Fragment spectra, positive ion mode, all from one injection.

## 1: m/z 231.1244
107.0605|7 C6H7N2+; 120.1521|8; 148.0876|11 C8H10N3+ (C4H5NO lost); 149.0714|12 C8H9N2O+ (C4H6N2 lost); 189.1131|17 C10H13N4+ (C2H2O lost); 208.1489|7; 231.1231|100 precursor
Result: C12H15N4O+; most likely C12H14N4O as [M+H]+. No structure assigned. Confidence 0.76. RT = 11.7 min

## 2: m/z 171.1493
72.0448|57 C3H6NO+ (C6H13N lost); 72.9375|8; 83.0856|9 C6H11+ (C3H8N2O lost); 89.0711|80 C3H9N2O+ (C6H10 lost); 104.0165|6; 114.0667|5; 116.9721|9; 130.0609|8; 171.1490|100 precursor
Result: [M+H]+ of C9H18N2O; best candidate, uncertain: 3-Cyclohexyl-1,1-dimethylurea, CN(C)C(=O)NC1CCCCC1. Confidence 0.57. RT = 11.7 min.
Structure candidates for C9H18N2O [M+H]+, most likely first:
  3-Cyclohexyl-1,1-dimethylurea, CN(C)C(=O)NC1CCCCC1: 0.57
  other: 0.43

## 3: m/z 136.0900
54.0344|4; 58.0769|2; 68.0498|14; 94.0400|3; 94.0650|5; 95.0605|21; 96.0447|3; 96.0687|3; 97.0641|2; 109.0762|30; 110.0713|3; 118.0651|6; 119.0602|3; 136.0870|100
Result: Not annotated. RT = 11.7 min

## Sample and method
Organism or sample type: Mus musculus
MS platform: Q Exactive
Study design: Male C57BL/6N mice were immunized with heat-killed Mycobacterium vaccae or vehicle, then exposed to normal light:dark cycles or chronic disruption of rhythms, followed by acute social defeat or home cage control. Plasma metabolome was profiled by LC-MS/MS on day 64.
Preparation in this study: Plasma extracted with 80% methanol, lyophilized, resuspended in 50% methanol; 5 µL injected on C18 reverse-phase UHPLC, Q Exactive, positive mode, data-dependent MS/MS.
Setting: chronic disruption of rhythms
Latitude and longitude as deposited: 40.10 N, 107.25 W
Social defeat: yes
Time: day 64
Treatment: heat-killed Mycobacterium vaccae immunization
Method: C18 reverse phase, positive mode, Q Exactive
Material: blood plasma
Strain: C57BL/6N
Project: ONR Primary - plasma
